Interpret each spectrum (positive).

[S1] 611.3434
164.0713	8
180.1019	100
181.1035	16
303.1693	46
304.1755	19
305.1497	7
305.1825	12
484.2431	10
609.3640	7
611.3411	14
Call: Ion C33H47N4O7+, likely [M+H]+ of C33H46N4O7; structure open. Likely class: Tetrapyrroles and derivatives. Confidence 0.79. tR 251 s.
Peak formulas, by exact mass: m/z 164.0713 C9H10NO2+; m/z 180.1019 C10H14NO2+; m/z 303.1693 C17H23N2O3+; m/z 305.1497 C16H21N2O4+; m/z 484.2431 C26H34N3O6+; m/z 611.3411 precursor

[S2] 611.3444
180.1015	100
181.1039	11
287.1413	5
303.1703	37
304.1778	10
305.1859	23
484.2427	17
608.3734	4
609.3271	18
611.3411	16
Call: Ion C33H47N4O7+, likely [M+H]+ of C33H46N4O7; structure open. Likely class: Tetrapyrroles and derivatives. Confidence 0.79. tR 253 s.
Peak formulas, by exact mass: m/z 180.1015 C10H14NO2+; m/z 303.1703 C17H23N2O3+; m/z 304.1778 C17H24N2O3+•; m/z 305.1859 C17H25N2O3+; m/z 484.2427 C26H34N3O6+; m/z 611.3411 precursor

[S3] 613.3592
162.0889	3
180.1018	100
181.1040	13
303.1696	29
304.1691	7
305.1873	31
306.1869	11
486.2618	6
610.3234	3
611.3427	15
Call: Best ion formula, uncertain: C33H49N4O7+. Confidence 0.70. tR 254 s.
Peak formulas, by exact mass: m/z 180.1018 C10H14NO2+; m/z 303.1696 C17H23N2O3+; m/z 304.1691 C21H22NO+

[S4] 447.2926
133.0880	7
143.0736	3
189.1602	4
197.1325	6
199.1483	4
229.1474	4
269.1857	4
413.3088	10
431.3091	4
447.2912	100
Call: Best ion formula, uncertain: C21H44NaO8+. Another ion of the same compound would help confirm this. tR 254 s.

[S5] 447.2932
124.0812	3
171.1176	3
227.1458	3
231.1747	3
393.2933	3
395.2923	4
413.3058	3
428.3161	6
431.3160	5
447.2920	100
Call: Best ion formula, uncertain: C21H44NaO8+. Another ion of the same compound would help confirm this. tR 255 s.

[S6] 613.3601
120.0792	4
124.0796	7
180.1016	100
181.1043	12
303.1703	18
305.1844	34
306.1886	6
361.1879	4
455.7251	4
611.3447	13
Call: Best ion formula, uncertain: C33H49N4O7+. Confidence 0.70. tR 255 s.
Peak formulas, by exact mass: m/z 180.1016 C10H14NO2+; m/z 303.1703 C17H23N2O3+; m/z 305.1844 C17H25N2O3+

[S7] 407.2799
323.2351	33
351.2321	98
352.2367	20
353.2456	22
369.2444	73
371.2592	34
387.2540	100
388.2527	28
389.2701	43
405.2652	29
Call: The ion is C24H39O5+. tR 258 s.

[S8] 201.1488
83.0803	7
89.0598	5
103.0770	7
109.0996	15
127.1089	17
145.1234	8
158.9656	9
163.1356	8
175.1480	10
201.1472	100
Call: Best ion formula, uncertain: C11H21O3+. tR 260 s.

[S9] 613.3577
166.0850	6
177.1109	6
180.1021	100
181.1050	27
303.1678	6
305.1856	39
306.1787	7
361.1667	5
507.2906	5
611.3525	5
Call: Best ion formula, uncertain: C33H49N4O7+. A better scan would help confirm this. Confidence 0.68. tR 261 s.
Peak formulas, by exact mass: m/z 166.0850 C9H12NO2+; m/z 180.1021 C10H14NO2+; m/z 305.1856 C17H25N2O3+; m/z 306.1787 C16H24N3O3+

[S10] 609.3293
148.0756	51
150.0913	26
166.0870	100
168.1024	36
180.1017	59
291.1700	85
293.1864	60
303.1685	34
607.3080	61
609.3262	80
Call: Ion C33H45N4O7+, likely [M+H]+ of C33H44N4O7; structure open. Likely class: Tetrapyrroles and derivatives. A better scan would help confirm this. Confidence 0.90. tR 265 s.
Peak formulas, by exact mass: m/z 148.0756 C9H10NO+; m/z 150.0913 C9H12NO+; m/z 166.0870 C9H12NO2+; m/z 168.1024 C9H14NO2+; m/z 180.1017 C10H14NO2+; m/z 291.1700 C16H23N2O3+; m/z 293.1864 C16H25N2O3+; m/z 303.1685 C17H23N2O3+; m/z 609.3262 precursor

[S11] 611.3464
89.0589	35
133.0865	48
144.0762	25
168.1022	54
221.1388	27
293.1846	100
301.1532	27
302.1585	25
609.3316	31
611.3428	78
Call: Best ion formula, uncertain: C33H47N4O7+. A better scan would help confirm this. Confidence 0.71. tR 267 s.
Peak formulas, by exact mass: m/z 144.0762 C5H10N3O2+; m/z 168.1022 C9H14NO2+; m/z 293.1846 C16H25N2O3+; m/z 301.1532 C17H21N2O3+; m/z 302.1585 C14H24NO6+; m/z 611.3428 precursor

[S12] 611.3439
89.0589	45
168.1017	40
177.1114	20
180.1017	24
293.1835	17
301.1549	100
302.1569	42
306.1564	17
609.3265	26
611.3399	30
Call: Ion C33H47N4O7+, likely [M+H]+ of C33H46N4O7; structure open. Likely class: Tetrapyrroles and derivatives. A better scan would help confirm this. Confidence 0.78. tR 268 s.
Peak formulas, by exact mass: m/z 168.1017 C9H14NO2+; m/z 180.1017 C10H14NO2+; m/z 293.1835 C16H25N2O3+; m/z 301.1549 C17H21N2O3+; m/z 306.1564 C16H22N2O4+•; m/z 611.3399 precursor

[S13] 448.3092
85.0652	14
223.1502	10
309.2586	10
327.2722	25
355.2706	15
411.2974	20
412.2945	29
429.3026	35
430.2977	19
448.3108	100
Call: Losses from the precursor: H2O to 430.2977. By mass alone: 85.0652 C5H9O+. tR 269 s.

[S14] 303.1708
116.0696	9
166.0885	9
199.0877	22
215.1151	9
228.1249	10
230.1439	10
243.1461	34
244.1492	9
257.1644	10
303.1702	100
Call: Best ion formula, uncertain: C17H23N2O3+. A better scan would help confirm this. tR 270 s.

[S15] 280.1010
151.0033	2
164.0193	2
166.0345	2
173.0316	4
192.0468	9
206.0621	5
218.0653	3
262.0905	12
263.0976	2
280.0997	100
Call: Ion C14H18NO3S+, likely [M+H]+ of C14H17NO3S; structure open. A better scan would help confirm this. Confidence 0.71. tR 270 s.
Peak formulas, by exact mass: m/z 192.0468 C10H10NOS+; m/z 206.0621 C11H12NOS+; m/z 262.0905 C14H16NO2S+; m/z 263.0976 C14H17NO2S+•; m/z 280.0997 precursor

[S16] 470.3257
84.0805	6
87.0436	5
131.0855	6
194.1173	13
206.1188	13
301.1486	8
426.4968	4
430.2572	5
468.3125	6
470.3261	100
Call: By mass alone: 131.0855 C10H11+, 87.0436 C4H7O2+, 84.0805 C5H10N+. tR 271 s.

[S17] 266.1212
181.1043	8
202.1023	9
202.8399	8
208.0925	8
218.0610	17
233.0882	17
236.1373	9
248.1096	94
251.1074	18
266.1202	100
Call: Best ion formula, uncertain: C14H20NO2S+. Confidence 0.61. tR 271 s.
Peak formulas, by exact mass: m/z 181.1043 C11H17S+; m/z 248.1096 C14H18NOS+; m/z 266.1202 precursor

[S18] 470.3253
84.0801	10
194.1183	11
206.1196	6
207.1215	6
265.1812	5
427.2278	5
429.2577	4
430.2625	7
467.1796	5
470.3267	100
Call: By mass alone: 84.0801 C5H10N+. tR 272 s.

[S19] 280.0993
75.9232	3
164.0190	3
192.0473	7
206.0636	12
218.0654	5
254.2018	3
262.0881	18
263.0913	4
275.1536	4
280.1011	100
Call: Best ion formula, uncertain: C14H18NO3S+. Confidence 0.57. tR 272 s.
Possible structures for C14H17NO3S [M+H]+ (probability): 5-(6-ethoxy-1,3-benzothiazol-2-yl)pentanoic acid, CCOc1ccc2nc(CCCCC(=O)O)sc2c1 (14%); none of these (86%)
Peak formulas, by exact mass: m/z 192.0473 C10H10NOS+; m/z 206.0636 C11H12NOS+; m/z 262.0881 C14H16NO2S+; m/z 280.1011 precursor

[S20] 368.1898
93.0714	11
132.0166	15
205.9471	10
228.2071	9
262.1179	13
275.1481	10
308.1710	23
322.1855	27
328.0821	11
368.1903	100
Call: Best ion formula, uncertain: C19H30NO4S+. A better scan would help confirm this. tR 274 s.

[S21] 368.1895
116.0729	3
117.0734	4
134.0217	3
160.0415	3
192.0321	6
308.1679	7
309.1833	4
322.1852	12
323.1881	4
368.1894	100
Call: Best ion formula, uncertain: C19H30NO4S+. A better scan would help confirm this. tR 276 s.

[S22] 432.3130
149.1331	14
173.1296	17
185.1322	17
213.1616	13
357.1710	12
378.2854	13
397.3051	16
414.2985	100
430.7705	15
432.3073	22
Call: Best ion formula, uncertain: C26H42NO4+. tR 278 s.

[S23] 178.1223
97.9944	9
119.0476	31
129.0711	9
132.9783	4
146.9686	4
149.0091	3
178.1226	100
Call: The ion is C11H16NO+. A better scan would help confirm this. tR 283 s.

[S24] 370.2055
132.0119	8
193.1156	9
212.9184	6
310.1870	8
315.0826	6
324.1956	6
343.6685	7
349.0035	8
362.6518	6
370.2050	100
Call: Best ion formula, uncertain: C19H32NO4S+. A better scan would help confirm this. tR 290 s.

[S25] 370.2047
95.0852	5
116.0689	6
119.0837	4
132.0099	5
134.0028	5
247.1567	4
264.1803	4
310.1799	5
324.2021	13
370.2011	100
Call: Best ion formula, uncertain: C19H32NO4S+. A better scan would help confirm this. tR 291 s.

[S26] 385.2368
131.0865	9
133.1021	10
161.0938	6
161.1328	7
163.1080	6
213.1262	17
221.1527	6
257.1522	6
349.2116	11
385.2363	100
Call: The ion is C24H33O4+. A better scan would help confirm this. tR 292 s.

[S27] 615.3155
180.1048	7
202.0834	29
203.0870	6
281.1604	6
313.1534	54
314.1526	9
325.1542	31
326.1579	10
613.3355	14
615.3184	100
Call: Ion C33H44N4NaO6+, likely [M+Na]+ of C33H44N4O6; structure open. Likely class: Tetrapyrroles and derivatives. Confidence 0.90. tR 293 s.
Possible structures for C33H44N4O6 [M+Na]+ (probability): CCC1=C(C)C(Cc2[nH]c(Cc3[nH]c(CC4NC(=O)C(CC)=C4C)c(C)c3CCC(=O)O)c(CCC(=O)O)c2C)NC1=O (27%); Urobilinogen, CCC1=C(C)C(Cc2[nH]c(Cc3[nH]c(CC4NC(=O)C(C)=C4CC)c(C)c3CCC(=O)O)c(CCC(=O)O)c2C)NC1=O (26%); none of these (47%)
Peak formulas, by exact mass: m/z 202.0834 C10H13NNaO2+; m/z 615.3184 precursor

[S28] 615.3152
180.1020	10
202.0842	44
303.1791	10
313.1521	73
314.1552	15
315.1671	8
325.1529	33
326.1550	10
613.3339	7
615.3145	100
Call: [M+Na]+ of C33H44N4O6; best candidate, uncertain: Urobilinogen, CCC1=C(C)C(Cc2[nH]c(Cc3[nH]c(CC4NC(=O)C(C)=C4CC)c(C)c3CCC(=O)O)c(CCC(=O)O)c2C)NC1=O. Likely class: Tetrapyrroles and derivatives. Confidence 0.54. tR 294 s.
Possible structures for C33H44N4O6 [M+Na]+ (probability): Urobilinogen, CCC1=C(C)C(Cc2[nH]c(Cc3[nH]c(CC4NC(=O)C(C)=C4CC)c(C)c3CCC(=O)O)c(CCC(=O)O)c2C)NC1=O (54%); CCC1=C(C)C(Cc2[nH]c(Cc3[nH]c(CC4NC(=O)C(CC)=C4C)c(C)c3CCC(=O)O)c(CCC(=O)O)c2C)NC1=O (16%); none of these (30%)
Peak formulas, by exact mass: m/z 180.1020 C10H14NO2+; m/z 202.0842 C10H13NNaO2+; m/z 615.3145 precursor

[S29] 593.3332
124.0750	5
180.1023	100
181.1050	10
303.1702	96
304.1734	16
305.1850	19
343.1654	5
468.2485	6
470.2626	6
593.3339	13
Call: [M+H]+ of C33H44N4O6; best candidate, uncertain: Urobilinogen, CCC1=C(C)C(Cc2[nH]c(Cc3[nH]c(CC4NC(=O)C(C)=C4CC)c(C)c3CCC(=O)O)c(CCC(=O)O)c2C)NC1=O. Confidence 0.65. tR 297 s.
Possible structures for C33H44N4O6 [M+H]+ (probability): Urobilinogen, CCC1=C(C)C(Cc2[nH]c(Cc3[nH]c(CC4NC(=O)C(C)=C4CC)c(C)c3CCC(=O)O)c(CCC(=O)O)c2C)NC1=O (65%); CCC1=C(C)C(Cc2[nH]c(Cc3[nH]c(CC4NC(=O)C(CC)=C4C)c(C)c3CCC(=O)O)c(CCC(=O)O)c2C)NC1=O (6%); none of these (29%)
Peak formulas, by exact mass: m/z 124.0750 C7H10NO+; m/z 180.1023 C10H14NO2+; m/z 303.1702 C17H23N2O3+; m/z 305.1850 C17H25N2O3+; m/z 343.1654 C19H23N2O4+; m/z 468.2485 C26H34N3O5+; m/z 470.2626 C26H36N3O5+; m/z 593.3339 precursor

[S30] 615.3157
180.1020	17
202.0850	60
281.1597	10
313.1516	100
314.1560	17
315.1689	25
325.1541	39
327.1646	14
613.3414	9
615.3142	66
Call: [M+Na]+ of C33H44N4O6; best candidate, uncertain: Urobilinogen, CCC1=C(C)C(Cc2[nH]c(Cc3[nH]c(CC4NC(=O)C(C)=C4CC)c(C)c3CCC(=O)O)c(CCC(=O)O)c2C)NC1=O. Confidence 0.54. tR 297 s.
Possible structures for C33H44N4O6 [M+Na]+ (probability): Urobilinogen, CCC1=C(C)C(Cc2[nH]c(Cc3[nH]c(CC4NC(=O)C(C)=C4CC)c(C)c3CCC(=O)O)c(CCC(=O)O)c2C)NC1=O (54%); CCC1=C(C)C(Cc2[nH]c(Cc3[nH]c(CC4NC(=O)C(CC)=C4C)c(C)c3CCC(=O)O)c(CCC(=O)O)c2C)NC1=O (16%); none of these (30%)
Peak formulas, by exact mass: m/z 180.1020 C10H14NO2+; m/z 202.0850 C12H12NO2+; m/z 281.1597 C13H21N4O3+; m/z 615.3142 precursor

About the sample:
Organism or sample type: Homo sapiens
MS platform: maXis
Study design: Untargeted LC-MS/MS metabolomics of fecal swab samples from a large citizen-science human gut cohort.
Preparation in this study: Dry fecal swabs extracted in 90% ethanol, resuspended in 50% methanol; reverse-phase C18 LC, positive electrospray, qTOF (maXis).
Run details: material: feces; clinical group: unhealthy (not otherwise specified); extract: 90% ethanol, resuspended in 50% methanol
Dataset: AmericanGut3K dataset
Keywords: Fecal
